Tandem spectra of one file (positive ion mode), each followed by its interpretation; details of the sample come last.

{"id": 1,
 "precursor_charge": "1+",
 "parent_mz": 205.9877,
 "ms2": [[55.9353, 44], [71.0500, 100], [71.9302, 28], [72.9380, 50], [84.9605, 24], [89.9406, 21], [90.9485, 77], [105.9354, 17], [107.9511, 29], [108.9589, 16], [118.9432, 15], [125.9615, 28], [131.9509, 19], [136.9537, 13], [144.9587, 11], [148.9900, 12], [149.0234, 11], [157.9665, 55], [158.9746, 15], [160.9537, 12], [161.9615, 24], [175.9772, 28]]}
Likely inorganic or metal-containing ion. Retention time: 2.3 min.

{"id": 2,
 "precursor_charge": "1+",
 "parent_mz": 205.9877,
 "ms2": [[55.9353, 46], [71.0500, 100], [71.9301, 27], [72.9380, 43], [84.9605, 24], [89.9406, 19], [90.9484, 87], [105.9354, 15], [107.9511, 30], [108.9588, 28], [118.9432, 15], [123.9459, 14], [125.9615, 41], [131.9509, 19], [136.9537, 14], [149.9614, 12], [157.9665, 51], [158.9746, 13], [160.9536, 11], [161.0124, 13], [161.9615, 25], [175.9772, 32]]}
Likely inorganic or metal-containing ion. Retention time: 2.4 min.

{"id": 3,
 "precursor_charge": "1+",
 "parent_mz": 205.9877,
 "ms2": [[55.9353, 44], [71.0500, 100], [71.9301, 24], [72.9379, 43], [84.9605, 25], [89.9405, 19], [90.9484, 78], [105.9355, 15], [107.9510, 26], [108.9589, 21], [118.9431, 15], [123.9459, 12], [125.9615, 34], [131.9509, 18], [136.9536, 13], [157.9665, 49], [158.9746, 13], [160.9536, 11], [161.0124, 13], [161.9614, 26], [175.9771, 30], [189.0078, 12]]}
Likely inorganic or metal-containing ion. Retention time: 2.4 min.

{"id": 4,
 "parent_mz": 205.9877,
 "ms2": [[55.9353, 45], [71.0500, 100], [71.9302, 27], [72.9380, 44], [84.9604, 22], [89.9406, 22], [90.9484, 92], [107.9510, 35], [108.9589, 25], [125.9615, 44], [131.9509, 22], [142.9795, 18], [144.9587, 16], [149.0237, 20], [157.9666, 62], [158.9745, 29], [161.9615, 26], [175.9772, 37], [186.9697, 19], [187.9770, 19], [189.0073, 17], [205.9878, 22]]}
Likely inorganic or metal-containing ion. Retention time: 2.4 min.

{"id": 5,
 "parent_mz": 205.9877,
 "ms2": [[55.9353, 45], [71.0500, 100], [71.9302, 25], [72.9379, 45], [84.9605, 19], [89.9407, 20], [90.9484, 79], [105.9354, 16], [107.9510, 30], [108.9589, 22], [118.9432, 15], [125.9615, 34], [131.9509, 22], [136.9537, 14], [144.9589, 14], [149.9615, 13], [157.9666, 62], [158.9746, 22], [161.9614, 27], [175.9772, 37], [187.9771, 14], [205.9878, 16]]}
Likely inorganic or metal-containing ion. Retention time: 2.4 min.

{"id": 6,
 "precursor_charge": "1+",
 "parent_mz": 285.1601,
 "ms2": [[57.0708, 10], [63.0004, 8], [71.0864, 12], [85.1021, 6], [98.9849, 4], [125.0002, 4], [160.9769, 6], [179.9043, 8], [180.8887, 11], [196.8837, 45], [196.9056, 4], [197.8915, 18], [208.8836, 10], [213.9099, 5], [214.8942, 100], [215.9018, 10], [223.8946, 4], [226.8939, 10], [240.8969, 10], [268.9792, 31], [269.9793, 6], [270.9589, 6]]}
Fragments with one fitting formula: 85.1021 C6H13+, 71.0864 C5H11+, 57.0708 C4H9+. Retention time: 2.4 min.

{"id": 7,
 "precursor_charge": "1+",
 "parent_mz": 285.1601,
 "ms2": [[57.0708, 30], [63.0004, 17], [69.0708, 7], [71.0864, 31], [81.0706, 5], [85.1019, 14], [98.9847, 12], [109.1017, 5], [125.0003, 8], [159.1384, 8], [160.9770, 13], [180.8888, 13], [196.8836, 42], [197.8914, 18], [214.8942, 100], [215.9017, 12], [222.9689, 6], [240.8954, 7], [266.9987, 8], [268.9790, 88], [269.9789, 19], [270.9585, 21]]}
Fragments with one fitting formula: 85.1019 C6H13+, 81.0706 C6H9+, 71.0864 C5H11+, 69.0708 C5H9+, 57.0708 C4H9+. Retention time: 2.4 min.

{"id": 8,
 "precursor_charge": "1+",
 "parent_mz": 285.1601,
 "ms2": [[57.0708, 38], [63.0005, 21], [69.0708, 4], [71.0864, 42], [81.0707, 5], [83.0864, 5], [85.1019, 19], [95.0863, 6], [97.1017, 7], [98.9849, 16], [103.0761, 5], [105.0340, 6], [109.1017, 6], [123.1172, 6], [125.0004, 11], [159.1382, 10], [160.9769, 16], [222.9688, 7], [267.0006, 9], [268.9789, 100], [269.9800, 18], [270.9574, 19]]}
Fragments with one fitting formula: 123.1172 C9H15+, 109.1017 C8H13+, 97.1017 C7H13+, 95.0863 C7H11+, 85.1019 C6H13+, 83.0864 C6H11+, 81.0707 C6H9+, 71.0864 C5H11+, 57.0708 C4H9+. Retention time: 2.4 min.

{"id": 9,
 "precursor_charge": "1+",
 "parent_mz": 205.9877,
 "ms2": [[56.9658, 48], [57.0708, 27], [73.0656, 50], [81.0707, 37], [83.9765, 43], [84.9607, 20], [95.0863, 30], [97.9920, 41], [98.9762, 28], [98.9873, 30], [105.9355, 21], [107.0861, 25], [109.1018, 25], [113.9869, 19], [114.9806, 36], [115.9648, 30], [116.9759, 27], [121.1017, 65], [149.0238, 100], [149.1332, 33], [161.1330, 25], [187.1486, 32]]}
Likely inorganic or metal-containing ion. This scan alone may not settle the call. Retention time: 2.5 min.

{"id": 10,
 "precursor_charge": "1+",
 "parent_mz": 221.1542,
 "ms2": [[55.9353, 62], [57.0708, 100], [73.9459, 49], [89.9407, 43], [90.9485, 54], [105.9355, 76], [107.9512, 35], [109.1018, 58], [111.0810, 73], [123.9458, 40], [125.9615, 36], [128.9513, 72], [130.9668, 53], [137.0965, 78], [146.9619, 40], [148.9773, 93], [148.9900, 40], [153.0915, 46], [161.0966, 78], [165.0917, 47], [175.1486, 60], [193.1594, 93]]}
The ion is C14H21O2+. Retention time: 2.5 min.

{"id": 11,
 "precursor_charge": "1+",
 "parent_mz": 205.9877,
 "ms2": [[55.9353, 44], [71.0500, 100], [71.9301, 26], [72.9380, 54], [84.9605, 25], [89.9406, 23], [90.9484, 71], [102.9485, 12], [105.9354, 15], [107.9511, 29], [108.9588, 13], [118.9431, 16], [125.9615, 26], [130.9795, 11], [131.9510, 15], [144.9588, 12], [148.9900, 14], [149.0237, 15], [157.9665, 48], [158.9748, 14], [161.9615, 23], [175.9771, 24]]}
Likely inorganic or metal-containing ion. Retention time: 2.6 min.

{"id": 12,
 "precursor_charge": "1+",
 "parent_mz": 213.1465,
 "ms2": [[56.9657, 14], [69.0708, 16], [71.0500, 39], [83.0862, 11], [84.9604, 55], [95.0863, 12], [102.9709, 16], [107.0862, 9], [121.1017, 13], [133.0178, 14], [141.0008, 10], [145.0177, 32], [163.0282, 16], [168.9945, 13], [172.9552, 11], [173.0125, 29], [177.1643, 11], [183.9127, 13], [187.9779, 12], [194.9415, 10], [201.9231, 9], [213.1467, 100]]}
No confident match or formula. Retention time: 2.6 min.

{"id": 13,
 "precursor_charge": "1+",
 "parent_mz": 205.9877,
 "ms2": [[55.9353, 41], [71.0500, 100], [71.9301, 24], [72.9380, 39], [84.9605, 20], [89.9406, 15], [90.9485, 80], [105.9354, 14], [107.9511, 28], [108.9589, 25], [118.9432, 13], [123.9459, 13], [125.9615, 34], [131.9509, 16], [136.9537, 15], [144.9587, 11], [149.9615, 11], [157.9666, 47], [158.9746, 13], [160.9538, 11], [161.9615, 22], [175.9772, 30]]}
Likely inorganic or metal-containing ion. Retention time: 2.6 min.

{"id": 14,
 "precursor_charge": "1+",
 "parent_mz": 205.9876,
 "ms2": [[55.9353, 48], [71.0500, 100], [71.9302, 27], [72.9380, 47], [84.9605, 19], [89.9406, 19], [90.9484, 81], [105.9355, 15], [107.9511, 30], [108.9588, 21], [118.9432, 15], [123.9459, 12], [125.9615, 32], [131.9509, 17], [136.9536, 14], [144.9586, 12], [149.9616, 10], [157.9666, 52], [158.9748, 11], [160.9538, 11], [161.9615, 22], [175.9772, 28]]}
Likely inorganic or metal-containing ion. Retention time: 2.6 min.

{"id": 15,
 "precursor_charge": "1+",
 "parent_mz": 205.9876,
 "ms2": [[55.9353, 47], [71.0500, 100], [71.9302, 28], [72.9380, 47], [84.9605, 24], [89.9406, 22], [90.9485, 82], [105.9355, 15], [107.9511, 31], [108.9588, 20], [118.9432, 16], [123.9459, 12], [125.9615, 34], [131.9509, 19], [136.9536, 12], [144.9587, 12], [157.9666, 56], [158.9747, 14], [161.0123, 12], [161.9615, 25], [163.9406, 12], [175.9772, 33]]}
Likely inorganic or metal-containing ion. Retention time: 2.6 min.

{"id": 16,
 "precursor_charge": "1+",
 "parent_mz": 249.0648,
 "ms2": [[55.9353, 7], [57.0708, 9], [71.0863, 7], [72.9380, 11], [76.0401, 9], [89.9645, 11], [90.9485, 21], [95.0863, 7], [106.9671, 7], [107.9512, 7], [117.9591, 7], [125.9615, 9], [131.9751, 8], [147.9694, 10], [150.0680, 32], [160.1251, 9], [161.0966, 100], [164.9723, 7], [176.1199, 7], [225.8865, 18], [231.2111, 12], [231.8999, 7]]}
Probably not a sample metabolite as such: iron adduct ion, FeC6H17N4O3+. Retention time: 2.6 min.

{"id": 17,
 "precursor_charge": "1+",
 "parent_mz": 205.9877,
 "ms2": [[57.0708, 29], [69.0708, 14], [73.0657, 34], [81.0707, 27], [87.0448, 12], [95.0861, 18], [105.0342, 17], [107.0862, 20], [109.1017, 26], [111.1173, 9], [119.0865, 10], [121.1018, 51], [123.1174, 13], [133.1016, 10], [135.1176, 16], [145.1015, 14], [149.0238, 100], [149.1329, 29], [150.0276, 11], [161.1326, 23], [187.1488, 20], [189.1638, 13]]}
Likely inorganic or metal-containing ion. This scan alone may not settle the call. Retention time: 2.7 min.

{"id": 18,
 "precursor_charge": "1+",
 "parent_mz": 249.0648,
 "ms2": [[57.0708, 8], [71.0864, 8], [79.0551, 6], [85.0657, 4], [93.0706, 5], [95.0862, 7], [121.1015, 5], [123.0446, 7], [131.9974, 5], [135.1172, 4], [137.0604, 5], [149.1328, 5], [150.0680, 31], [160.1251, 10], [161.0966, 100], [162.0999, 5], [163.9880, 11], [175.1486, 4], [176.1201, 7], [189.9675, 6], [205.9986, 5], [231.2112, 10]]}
Probably not a sample metabolite as such: iron adduct ion, FeC6H17N4O3+. This scan alone may not settle the call. Retention time: 2.7 min.

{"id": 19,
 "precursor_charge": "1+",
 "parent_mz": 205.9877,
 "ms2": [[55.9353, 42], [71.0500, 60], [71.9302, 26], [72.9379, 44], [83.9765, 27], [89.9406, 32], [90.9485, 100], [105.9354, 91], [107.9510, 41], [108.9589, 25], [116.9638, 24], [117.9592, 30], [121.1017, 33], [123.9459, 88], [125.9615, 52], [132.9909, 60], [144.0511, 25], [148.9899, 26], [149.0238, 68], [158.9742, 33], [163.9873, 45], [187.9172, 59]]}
Likely inorganic or metal-containing ion. Retention time: 2.7 min.

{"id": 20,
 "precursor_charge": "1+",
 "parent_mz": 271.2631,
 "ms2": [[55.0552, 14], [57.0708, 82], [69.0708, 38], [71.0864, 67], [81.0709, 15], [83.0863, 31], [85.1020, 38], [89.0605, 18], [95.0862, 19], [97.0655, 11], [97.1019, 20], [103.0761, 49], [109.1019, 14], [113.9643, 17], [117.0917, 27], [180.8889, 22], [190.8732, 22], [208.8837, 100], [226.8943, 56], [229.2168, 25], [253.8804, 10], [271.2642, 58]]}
C17H35O2+; most likely C17H34O2 as [M+H]+. No structure assigned. Class: Fatty Acyls. Retention time: 2.7 min.
Annotated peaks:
  55.0552 C4H7+
  57.0708 C4H9+
  69.0708 C5H9+
  71.0864 C5H11+
  81.0709 C6H9+
  83.0863 C6H11+
  85.1020 C6H13+
  95.0862 C7H11+
  97.0655 C6H9O+
  97.1019 C7H13+
  103.0761 C5H11O2+
  109.1019 C8H13+
  117.0917 C6H13O2+
  229.2168 C14H29O2+ (C3H6 lost)
  271.2642 precursor
Chance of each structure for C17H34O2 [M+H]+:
  0.36 Methyl hexadecanoate, CCCCCCCCCCCCCCCC(=O)OC
  0.64 not listed

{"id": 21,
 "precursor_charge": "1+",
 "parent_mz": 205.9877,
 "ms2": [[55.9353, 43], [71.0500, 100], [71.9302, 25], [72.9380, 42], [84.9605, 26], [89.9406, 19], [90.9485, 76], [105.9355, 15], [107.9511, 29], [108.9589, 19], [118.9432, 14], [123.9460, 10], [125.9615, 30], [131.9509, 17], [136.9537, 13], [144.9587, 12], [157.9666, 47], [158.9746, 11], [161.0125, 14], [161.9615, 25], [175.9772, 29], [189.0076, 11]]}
Likely inorganic or metal-containing ion. Retention time: 2.8 min.

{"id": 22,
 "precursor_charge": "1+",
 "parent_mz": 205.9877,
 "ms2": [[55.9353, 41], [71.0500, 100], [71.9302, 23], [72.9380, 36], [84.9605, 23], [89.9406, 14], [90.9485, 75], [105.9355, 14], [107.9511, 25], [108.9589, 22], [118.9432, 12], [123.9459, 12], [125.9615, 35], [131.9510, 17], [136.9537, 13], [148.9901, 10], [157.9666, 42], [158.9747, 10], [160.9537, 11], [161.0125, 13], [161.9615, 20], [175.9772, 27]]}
Likely inorganic or metal-containing ion. Retention time: 2.8 min.

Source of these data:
Source given for the study: environmental samples
Method: hydroxyl derivatization
Dataset: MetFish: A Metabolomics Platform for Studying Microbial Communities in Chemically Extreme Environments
